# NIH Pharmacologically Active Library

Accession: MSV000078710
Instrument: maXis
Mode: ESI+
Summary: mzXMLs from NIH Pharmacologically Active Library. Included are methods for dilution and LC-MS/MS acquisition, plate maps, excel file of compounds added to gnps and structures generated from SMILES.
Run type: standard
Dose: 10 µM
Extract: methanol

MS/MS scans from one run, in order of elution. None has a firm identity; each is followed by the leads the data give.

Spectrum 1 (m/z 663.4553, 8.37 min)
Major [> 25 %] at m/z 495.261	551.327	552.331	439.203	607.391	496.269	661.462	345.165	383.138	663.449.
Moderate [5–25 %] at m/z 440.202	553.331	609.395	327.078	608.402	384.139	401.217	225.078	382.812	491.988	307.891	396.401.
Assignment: [M+H]+ of C42H63O4P, probably Tris(2,4-di-tert-butylphenyl)phosphate, CC(C)(C)c1ccc(OP(=O)(Oc2ccc(C(C)(C)C)cc2C(C)(C)C)Oc2ccc(C(C)(C)C)cc2C(C)(C)C)c(C(C)(C)C)c1. Class: Organic phosphoric acids and derivatives. (p = 0.79).
Peak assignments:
- 345.165: C27H21+
- 383.138: C22H24O4P+
- 439.203: C26H32O4P+
- 495.261: C30H40O4P+
- 551.327: C34H48O4P+
- 607.391: C38H56O4P+
- 663.449: precursor
Possible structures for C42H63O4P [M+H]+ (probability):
- 79% Tris(2,4-di-tert-butylphenyl)phosphate, CC(C)(C)c1ccc(OP(=O)(Oc2ccc(C(C)(C)C)cc2C(C)(C)C)Oc2ccc(C(C)(C)C)cc2C(C)(C)C)c(C(C)(C)C)c1
- 21% not listed

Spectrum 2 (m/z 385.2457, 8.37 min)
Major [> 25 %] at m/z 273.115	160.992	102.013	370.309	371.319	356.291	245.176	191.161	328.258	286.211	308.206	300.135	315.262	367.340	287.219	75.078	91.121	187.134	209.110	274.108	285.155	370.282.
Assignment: Best ion formula, uncertain: C19H37N4S2+. This scan alone may not settle the call. Some main peaks are unassigned, so the spectrum may be mixed.

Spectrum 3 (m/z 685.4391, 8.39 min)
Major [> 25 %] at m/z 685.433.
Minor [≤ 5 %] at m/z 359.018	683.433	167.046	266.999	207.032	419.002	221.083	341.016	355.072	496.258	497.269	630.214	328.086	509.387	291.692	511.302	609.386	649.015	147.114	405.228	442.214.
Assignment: Best ion formula, uncertain: C42H63NaO4P+. Another ion of the same compound would help confirm this.

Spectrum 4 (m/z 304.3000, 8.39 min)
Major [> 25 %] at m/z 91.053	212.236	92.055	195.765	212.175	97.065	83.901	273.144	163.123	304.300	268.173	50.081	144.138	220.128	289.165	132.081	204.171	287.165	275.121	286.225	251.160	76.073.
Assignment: Tentatively Benzododecinium, CCCCCCCCCCCC[N+](C)(C)Cc1ccccc1 or a related isomer (C21H38N, [M]+). Some main peaks are unassigned, so the spectrum may be mixed.

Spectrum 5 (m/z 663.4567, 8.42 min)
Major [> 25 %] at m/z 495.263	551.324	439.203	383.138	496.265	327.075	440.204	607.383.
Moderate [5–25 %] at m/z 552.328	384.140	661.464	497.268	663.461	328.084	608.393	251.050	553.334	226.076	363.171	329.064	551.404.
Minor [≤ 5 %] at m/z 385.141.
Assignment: [M+H]+ of C42H63O4P, probably Tris(2,4-di-tert-butylphenyl)phosphate, CC(C)(C)c1ccc(OP(=O)(Oc2ccc(C(C)(C)C)cc2C(C)(C)C)Oc2ccc(C(C)(C)C)cc2C(C)(C)C)c(C(C)(C)C)c1. Class: Organic phosphoric acids and derivatives. (p = 0.84).
Peak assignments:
- 327.075: C18H16O4P+
- 383.138: C22H24O4P+
- 439.203: C26H32O4P+
- 495.263: C30H40O4P+
- 551.324: C34H48O4P+
- 607.383: C38H56O4P+
Possible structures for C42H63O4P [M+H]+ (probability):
- 84% Tris(2,4-di-tert-butylphenyl)phosphate, CC(C)(C)c1ccc(OP(=O)(Oc2ccc(C(C)(C)C)cc2C(C)(C)C)Oc2ccc(C(C)(C)C)cc2C(C)(C)C)c(C(C)(C)C)c1
- 16% not listed

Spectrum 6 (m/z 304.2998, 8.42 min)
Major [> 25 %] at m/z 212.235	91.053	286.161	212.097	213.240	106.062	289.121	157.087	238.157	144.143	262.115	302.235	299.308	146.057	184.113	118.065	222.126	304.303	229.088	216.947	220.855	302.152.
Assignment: Tentatively Benzododecinium, CCCCCCCCCCCC[N+](C)(C)Cc1ccccc1 or a related isomer (C21H38N, [M]+). Some main peaks are unassigned, so the spectrum may be mixed.

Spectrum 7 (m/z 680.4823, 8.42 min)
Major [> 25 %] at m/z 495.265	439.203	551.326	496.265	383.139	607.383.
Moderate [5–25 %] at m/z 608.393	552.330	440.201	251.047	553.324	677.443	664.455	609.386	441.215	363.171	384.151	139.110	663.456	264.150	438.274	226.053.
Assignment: Best ion formula, uncertain: C42H67NO4P+. Class: Organic phosphoric acids and derivatives. (p = 0.86).
Peak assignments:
- 139.110: C9H15O+
- 383.139: C22H24O4P+
- 438.274: C24H41NO4P+
- 439.203: C26H32O4P+
- 440.201: C25H31NO4P+
- 441.215: C26H34O4P+
- 495.265: C30H40O4P+
- 496.265: C29H39NO4P+
- 551.326: C34H48O4P+
- 607.383: C38H56O4P+
- 663.456: C42H64O4P+

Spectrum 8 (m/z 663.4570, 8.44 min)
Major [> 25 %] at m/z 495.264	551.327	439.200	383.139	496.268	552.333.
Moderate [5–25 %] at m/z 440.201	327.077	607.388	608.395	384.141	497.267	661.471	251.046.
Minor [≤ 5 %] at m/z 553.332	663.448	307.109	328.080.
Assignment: Tentatively Tris(2,4-di-tert-butylphenyl)phosphate, CC(C)(C)c1ccc(OP(=O)(Oc2ccc(C(C)(C)C)cc2C(C)(C)C)Oc2ccc(C(C)(C)C)cc2C(C)(C)C)c(C(C)(C)C)c1 (C42H63O4P, [M+H]+). Class: Organic phosphoric acids and derivatives. (p = 0.55).
Peak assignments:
- 383.139: C22H24O4P+
- 439.200: C26H32O4P+
- 495.264: C30H40O4P+
- 551.327: C34H48O4P+
- 607.388: C38H56O4P+
- 663.448: precursor
Possible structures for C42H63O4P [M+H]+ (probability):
- 55% Tris(2,4-di-tert-butylphenyl)phosphate, CC(C)(C)c1ccc(OP(=O)(Oc2ccc(C(C)(C)C)cc2C(C)(C)C)Oc2ccc(C(C)(C)C)cc2C(C)(C)C)c(C(C)(C)C)c1
- 45% not listed

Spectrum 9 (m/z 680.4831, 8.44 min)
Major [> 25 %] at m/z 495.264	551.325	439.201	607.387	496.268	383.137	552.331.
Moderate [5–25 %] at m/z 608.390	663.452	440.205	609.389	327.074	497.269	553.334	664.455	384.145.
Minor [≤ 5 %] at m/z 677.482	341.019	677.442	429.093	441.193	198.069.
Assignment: [M+NH4]+ of C42H63O4P, probably Tris(2,4-di-tert-butylphenyl)phosphate, CC(C)(C)c1ccc(OP(=O)(Oc2ccc(C(C)(C)C)cc2C(C)(C)C)Oc2ccc(C(C)(C)C)cc2C(C)(C)C)c(C(C)(C)C)c1. Class: Organic phosphoric acids and derivatives. (p = 0.83).
Peak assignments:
- 327.074: C18H16O4P+
- 383.137: C22H24O4P+
- 439.201: C26H32O4P+
- 495.264: C30H40O4P+
- 551.325: C34H48O4P+
- 607.387: C38H56O4P+
- 608.390: C37H55NO4P+
- 663.452: C42H64O4P+
Possible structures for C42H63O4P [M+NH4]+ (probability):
- 83% Tris(2,4-di-tert-butylphenyl)phosphate, CC(C)(C)c1ccc(OP(=O)(Oc2ccc(C(C)(C)C)cc2C(C)(C)C)Oc2ccc(C(C)(C)C)cc2C(C)(C)C)c(C(C)(C)C)c1
- 17% not listed

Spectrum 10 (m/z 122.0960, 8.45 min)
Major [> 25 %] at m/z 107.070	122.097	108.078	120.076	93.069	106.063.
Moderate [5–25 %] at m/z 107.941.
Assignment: Composition C8H12N+; not identified further. This scan alone may not settle the call. Some main peaks are unassigned, so the spectrum may be mixed.

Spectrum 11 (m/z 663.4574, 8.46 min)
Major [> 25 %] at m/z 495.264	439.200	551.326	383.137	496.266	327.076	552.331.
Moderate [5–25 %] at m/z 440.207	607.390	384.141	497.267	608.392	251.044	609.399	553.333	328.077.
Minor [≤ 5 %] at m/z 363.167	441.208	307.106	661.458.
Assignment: [M+H]+ of C42H63O4P, probably Tris(2,4-di-tert-butylphenyl)phosphate, CC(C)(C)c1ccc(OP(=O)(Oc2ccc(C(C)(C)C)cc2C(C)(C)C)Oc2ccc(C(C)(C)C)cc2C(C)(C)C)c(C(C)(C)C)c1. Class: Organic phosphoric acids and derivatives. (p = 0.83).
Peak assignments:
- 251.044: C12H12O4P+
- 363.167: C20H28O4P+
- 383.137: C22H24O4P+
- 439.200: C26H32O4P+
- 495.264: C30H40O4P+
- 551.326: C34H48O4P+
- 607.390: C38H56O4P+
- 609.399: C38H58O4P+
Possible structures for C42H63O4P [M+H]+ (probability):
- 83% Tris(2,4-di-tert-butylphenyl)phosphate, CC(C)(C)c1ccc(OP(=O)(Oc2ccc(C(C)(C)C)cc2C(C)(C)C)Oc2ccc(C(C)(C)C)cc2C(C)(C)C)c(C(C)(C)C)c1
- 17% not listed

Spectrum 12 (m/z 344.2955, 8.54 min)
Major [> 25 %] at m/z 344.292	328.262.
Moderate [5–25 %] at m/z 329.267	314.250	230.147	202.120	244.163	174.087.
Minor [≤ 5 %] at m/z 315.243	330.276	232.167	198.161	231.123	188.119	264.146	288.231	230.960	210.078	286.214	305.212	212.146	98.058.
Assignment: Best ion formula, uncertain: C23H38NO+. (p = 0.64).
Peak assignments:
- 202.120: C13H16NO+
- 232.167: C15H22NO+
- 288.231: C19H30NO+
- 314.250: C21H32NO+
- 328.262: C22H34NO+
- 330.276: C22H36NO+
- 344.292: precursor

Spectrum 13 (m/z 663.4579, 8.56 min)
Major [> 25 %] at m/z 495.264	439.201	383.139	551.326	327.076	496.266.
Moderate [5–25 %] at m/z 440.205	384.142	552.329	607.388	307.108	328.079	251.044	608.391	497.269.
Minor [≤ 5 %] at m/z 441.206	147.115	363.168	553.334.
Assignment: [M+H]+ of C42H63O4P, probably Tris(2,4-di-tert-butylphenyl)phosphate, CC(C)(C)c1ccc(OP(=O)(Oc2ccc(C(C)(C)C)cc2C(C)(C)C)Oc2ccc(C(C)(C)C)cc2C(C)(C)C)c(C(C)(C)C)c1. Class: Organic phosphoric acids and derivatives. (p = 0.83).
Peak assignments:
- 251.044: C12H12O4P+
- 383.139: C22H24O4P+
- 439.201: C26H32O4P+
- 495.264: C30H40O4P+
- 551.326: C34H48O4P+
- 607.388: C38H56O4P+
Possible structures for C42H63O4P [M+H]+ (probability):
- 83% Tris(2,4-di-tert-butylphenyl)phosphate, CC(C)(C)c1ccc(OP(=O)(Oc2ccc(C(C)(C)C)cc2C(C)(C)C)Oc2ccc(C(C)(C)C)cc2C(C)(C)C)c(C(C)(C)C)c1
- 17% not listed

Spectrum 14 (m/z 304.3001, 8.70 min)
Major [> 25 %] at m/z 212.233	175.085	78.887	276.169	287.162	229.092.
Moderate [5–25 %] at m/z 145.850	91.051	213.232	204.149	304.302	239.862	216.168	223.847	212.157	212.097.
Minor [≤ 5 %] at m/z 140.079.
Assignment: Best ion formula, uncertain: C21H38N+. Some main peaks are unassigned, so the spectrum may be mixed.

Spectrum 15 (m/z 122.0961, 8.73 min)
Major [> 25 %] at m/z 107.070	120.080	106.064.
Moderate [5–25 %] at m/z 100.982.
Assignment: Composition C8H12N+; not identified further. This scan alone may not settle the call. Some main peaks are unassigned, so the spectrum may be mixed.

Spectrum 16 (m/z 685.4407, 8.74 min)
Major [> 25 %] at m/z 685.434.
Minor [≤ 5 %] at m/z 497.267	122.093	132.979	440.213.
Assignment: Composition C42H63NaO4P+; not identified further. Another ion of the same compound would help confirm this.

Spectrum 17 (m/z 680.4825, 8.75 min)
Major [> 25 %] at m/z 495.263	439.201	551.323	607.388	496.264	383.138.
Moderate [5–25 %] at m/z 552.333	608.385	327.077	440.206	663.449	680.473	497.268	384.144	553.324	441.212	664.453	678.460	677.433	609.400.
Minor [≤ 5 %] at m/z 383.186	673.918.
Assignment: [M+NH4]+ of C42H63O4P, probably Tris(2,4-di-tert-butylphenyl)phosphate, CC(C)(C)c1ccc(OP(=O)(Oc2ccc(C(C)(C)C)cc2C(C)(C)C)Oc2ccc(C(C)(C)C)cc2C(C)(C)C)c(C(C)(C)C)c1. Class: Organic phosphoric acids and derivatives. (p = 0.83).
Peak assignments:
- 383.138: C22H24O4P+
- 439.201: C26H32O4P+
- 495.263: C30H40O4P+
- 551.323: C34H48O4P+
- 607.388: C38H56O4P+
- 608.385: C37H55NO4P+
- 609.400: C38H58O4P+
- 663.449: C42H64O4P+
- 664.453: C41H63NO4P+
- 680.473: precursor
Possible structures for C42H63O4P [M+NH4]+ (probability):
- 83% Tris(2,4-di-tert-butylphenyl)phosphate, CC(C)(C)c1ccc(OP(=O)(Oc2ccc(C(C)(C)C)cc2C(C)(C)C)Oc2ccc(C(C)(C)C)cc2C(C)(C)C)c(C(C)(C)C)c1
- 17% not listed

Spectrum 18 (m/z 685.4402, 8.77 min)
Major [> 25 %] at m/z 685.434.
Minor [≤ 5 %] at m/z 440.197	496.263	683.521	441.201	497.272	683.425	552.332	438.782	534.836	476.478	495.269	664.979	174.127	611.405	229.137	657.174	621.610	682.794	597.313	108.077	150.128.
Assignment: Composition C42H63NaO4P+; not identified further. Another ion of the same compound would help confirm this.

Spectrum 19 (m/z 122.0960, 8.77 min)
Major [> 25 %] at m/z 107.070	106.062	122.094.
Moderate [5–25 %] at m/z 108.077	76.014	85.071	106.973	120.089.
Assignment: Best ion formula, uncertain: C8H12N+. This scan alone may not settle the call. Some main peaks are unassigned, so the spectrum may be mixed.

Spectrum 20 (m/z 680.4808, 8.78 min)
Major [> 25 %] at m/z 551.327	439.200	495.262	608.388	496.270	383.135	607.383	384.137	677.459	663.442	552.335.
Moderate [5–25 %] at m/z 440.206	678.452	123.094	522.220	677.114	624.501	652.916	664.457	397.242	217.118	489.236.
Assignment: Best ion formula, uncertain: C42H67NO4P+. This scan alone may not settle the call. (p = 0.74).
Peak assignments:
- 384.137: C21H23NO4P+
- 439.200: C26H32O4P+
- 495.262: C30H40O4P+
- 551.327: C34H48O4P+
- 607.383: C38H56O4P+
- 608.388: C37H55NO4P+

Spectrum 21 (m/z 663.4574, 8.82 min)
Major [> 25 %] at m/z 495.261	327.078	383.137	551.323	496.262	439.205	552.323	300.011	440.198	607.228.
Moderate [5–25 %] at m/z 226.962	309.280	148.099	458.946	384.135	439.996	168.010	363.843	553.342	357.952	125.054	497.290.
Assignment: Composition C42H64O4P+; not identified further. This scan alone may not settle the call. Some main peaks are unassigned, so the spectrum may be mixed.

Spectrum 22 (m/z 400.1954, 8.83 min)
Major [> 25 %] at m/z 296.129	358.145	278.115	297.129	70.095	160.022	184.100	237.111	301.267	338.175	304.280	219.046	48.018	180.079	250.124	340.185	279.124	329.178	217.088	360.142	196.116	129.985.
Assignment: [M+H]+ of C23H29NO3S, probably CCCOC(=O)c1c(-c2ccccc2)nc(CC)c(C(=O)SCC)c1CCC. (p = 0.83).
Peak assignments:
- 160.022: C9H6NS+
- 180.079: C13H10N+
- 196.116: C11H18NS+
- 217.088: C10H17O3S+
- 278.115: C18H16NO2+
- 297.129: C19H21OS+
- 358.145: C20H24NO3S+
Possible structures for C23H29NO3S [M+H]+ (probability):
- 83% CCCOC(=O)c1c(-c2ccccc2)nc(CC)c(C(=O)SCC)c1CCC
- 17% not listed
